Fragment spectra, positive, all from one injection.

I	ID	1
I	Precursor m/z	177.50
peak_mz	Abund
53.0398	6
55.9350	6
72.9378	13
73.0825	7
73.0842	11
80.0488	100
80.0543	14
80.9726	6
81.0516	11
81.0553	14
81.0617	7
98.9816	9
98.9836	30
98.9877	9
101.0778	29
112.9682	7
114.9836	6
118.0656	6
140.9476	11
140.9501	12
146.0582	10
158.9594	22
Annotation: Reads as inorganic or metal-containing ion. This scan alone may not settle the call. Estimated probability 0.78. Retention time: 1.8 min.

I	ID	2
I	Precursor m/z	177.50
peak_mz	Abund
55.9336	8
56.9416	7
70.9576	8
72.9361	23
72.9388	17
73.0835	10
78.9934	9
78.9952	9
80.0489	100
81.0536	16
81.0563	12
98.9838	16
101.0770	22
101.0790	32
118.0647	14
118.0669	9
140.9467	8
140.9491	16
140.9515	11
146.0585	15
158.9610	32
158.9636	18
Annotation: Reads as inorganic or metal-containing ion. This scan alone may not settle the call. Estimated probability 0.78. Retention time: 1.9 min.

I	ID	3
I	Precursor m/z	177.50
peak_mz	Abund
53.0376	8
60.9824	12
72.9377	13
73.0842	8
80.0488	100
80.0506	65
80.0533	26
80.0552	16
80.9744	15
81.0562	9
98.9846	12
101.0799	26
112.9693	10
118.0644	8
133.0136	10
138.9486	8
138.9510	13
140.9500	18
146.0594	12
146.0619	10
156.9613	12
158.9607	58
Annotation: Reads as inorganic or metal-containing ion. This scan alone may not settle the call. Estimated probability 0.78. Retention time: 1.9 min.

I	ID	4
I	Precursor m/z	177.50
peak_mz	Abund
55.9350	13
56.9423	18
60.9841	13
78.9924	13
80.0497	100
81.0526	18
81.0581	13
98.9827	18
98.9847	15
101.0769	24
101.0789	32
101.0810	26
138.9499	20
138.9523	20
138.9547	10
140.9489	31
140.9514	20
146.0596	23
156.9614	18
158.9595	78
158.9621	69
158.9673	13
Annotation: Reads as inorganic or metal-containing ion. This scan alone may not settle the call. Estimated probability 0.78. Retention time: 1.9 min.

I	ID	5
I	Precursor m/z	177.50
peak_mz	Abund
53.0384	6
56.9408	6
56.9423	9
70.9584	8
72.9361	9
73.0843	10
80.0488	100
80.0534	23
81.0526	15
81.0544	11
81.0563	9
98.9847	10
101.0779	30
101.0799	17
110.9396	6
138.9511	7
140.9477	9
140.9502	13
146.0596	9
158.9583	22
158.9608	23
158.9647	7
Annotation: Reads as inorganic or metal-containing ion. This scan alone may not settle the call. Estimated probability 0.78. Retention time: 1.8 min.

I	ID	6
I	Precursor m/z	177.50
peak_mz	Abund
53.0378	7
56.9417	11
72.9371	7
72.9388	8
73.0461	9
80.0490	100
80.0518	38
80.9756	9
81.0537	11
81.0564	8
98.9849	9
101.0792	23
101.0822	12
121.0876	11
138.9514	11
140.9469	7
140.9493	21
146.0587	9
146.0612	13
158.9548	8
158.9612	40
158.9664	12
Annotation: Reads as inorganic or metal-containing ion. This scan alone may not settle the call. Estimated probability 0.78. Retention time: 1.9 min.

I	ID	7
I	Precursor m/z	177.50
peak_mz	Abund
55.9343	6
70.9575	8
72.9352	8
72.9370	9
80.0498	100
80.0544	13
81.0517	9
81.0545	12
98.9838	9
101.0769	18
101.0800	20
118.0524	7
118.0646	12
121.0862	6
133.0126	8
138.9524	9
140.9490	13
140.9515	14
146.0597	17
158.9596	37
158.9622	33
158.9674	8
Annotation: Reads as inorganic or metal-containing ion. This scan alone may not settle the call. Estimated probability 0.78. Retention time: 1.8 min.

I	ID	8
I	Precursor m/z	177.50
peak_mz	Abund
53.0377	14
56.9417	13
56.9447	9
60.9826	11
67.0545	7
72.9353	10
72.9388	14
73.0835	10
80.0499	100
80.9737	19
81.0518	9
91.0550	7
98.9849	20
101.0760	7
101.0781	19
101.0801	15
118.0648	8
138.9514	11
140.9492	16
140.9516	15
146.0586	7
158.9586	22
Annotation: Reads as inorganic or metal-containing ion. This scan alone may not settle the call. Estimated probability 0.78. Retention time: 1.9 min.

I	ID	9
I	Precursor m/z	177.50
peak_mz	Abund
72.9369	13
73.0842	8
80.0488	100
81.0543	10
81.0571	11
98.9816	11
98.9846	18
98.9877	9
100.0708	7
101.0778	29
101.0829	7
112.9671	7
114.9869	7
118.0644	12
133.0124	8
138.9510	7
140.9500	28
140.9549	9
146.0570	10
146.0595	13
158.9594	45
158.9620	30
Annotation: Reads as inorganic or metal-containing ion. This scan alone may not settle the call. Estimated probability 0.78. Retention time: 1.8 min.

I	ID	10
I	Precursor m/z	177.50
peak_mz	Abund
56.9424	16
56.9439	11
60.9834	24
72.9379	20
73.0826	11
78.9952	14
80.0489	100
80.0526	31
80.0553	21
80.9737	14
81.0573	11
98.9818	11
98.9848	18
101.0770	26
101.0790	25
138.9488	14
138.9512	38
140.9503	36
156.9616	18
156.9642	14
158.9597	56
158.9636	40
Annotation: Reads as inorganic or metal-containing ion. This scan alone may not settle the call. Estimated probability 0.78. Retention time: 2.0 min.

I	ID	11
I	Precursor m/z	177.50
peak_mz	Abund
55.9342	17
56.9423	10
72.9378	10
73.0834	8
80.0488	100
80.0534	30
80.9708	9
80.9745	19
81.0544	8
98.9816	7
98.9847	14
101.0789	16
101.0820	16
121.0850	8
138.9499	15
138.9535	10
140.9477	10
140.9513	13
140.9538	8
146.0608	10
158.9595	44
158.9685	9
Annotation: Reads as inorganic or metal-containing ion. This scan alone may not settle the call. Estimated probability 0.78. Retention time: 1.9 min.

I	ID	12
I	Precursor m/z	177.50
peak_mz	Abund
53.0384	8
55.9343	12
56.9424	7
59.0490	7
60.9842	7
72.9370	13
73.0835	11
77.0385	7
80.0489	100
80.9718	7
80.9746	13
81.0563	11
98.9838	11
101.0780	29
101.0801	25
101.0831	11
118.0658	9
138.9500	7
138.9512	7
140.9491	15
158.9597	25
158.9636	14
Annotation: Reads as inorganic or metal-containing ion. This scan alone may not settle the call. Estimated probability 0.78. Retention time: 1.9 min.

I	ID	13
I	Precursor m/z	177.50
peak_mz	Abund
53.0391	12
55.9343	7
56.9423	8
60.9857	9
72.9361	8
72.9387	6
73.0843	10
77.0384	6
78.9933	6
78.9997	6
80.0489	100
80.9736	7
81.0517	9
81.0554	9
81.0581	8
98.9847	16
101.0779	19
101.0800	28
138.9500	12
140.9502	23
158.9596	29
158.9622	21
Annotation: Reads as inorganic or metal-containing ion. This scan alone may not settle the call. Estimated probability 0.78. Retention time: 1.9 min.

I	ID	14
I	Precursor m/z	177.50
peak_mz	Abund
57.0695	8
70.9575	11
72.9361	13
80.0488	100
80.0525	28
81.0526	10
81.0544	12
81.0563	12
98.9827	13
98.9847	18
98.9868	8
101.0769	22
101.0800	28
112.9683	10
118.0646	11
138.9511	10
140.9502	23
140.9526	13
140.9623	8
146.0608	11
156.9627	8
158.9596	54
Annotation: Reads as inorganic or metal-containing ion. This scan alone may not settle the call. Estimated probability 0.78. Retention time: 1.9 min.

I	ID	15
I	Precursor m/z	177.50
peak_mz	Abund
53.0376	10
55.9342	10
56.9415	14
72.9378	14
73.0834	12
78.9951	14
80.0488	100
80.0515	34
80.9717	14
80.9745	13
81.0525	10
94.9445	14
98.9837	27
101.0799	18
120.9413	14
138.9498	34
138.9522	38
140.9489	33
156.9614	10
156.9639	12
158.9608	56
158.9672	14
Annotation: Reads as inorganic or metal-containing ion. This scan alone may not settle the call. Estimated probability 0.78. Retention time: 2.0 min.

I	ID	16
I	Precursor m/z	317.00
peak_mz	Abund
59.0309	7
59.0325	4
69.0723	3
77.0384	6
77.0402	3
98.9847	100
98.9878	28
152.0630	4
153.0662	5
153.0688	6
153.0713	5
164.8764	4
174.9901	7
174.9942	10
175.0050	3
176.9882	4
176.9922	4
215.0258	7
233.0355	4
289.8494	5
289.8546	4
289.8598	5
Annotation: By mass alone: 77.0384 C6H5+. Retention time: 2.1 min.

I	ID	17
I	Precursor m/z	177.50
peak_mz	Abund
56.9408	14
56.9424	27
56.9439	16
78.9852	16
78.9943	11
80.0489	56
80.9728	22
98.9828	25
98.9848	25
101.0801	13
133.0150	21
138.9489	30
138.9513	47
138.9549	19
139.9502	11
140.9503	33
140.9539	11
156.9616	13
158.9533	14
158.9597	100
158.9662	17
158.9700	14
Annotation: Reads as inorganic or metal-containing ion. Estimated probability 0.80. Retention time: 2.0 min.

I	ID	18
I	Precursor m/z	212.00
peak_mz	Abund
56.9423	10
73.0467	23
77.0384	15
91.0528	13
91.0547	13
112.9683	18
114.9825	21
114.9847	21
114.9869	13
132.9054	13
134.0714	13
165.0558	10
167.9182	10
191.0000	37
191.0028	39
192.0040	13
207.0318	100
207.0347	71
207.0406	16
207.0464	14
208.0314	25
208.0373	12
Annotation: Likely iron adduct ion: FeC8H9N2Na+. Estimated probability 0.82. Retention time: 2.0 min.

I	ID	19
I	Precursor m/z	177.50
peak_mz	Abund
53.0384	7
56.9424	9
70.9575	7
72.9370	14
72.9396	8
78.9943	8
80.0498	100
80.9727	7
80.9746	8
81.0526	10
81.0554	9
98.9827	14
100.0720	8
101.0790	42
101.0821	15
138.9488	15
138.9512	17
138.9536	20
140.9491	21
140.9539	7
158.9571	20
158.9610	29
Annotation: Reads as inorganic or metal-containing ion. This scan alone may not settle the call. Estimated probability 0.78. Retention time: 1.9 min.

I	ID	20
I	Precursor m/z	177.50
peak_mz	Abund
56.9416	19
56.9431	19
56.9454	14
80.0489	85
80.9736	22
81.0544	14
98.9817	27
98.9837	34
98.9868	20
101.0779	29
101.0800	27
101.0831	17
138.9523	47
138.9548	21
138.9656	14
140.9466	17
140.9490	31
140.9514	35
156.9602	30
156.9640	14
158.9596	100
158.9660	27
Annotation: Reads as inorganic or metal-containing ion. This scan alone may not settle the call. Estimated probability 0.78. Retention time: 2.0 min.

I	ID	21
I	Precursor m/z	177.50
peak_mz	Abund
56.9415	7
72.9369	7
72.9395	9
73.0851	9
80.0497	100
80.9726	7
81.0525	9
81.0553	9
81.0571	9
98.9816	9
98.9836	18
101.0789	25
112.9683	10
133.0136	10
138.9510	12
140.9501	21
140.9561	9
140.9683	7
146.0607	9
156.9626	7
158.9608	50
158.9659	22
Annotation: Reads as inorganic or metal-containing ion. This scan alone may not settle the call. Estimated probability 0.78. Retention time: 1.9 min.

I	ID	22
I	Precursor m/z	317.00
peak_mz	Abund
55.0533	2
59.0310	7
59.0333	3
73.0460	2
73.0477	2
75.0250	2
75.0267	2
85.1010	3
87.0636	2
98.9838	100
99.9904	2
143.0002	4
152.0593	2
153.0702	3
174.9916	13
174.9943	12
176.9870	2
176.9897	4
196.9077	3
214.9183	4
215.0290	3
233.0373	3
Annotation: Unknown. Retention time: 2.0 min.

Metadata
Method: in-house method, reversed-phase LC-HRMS
Run type: blank
Accession: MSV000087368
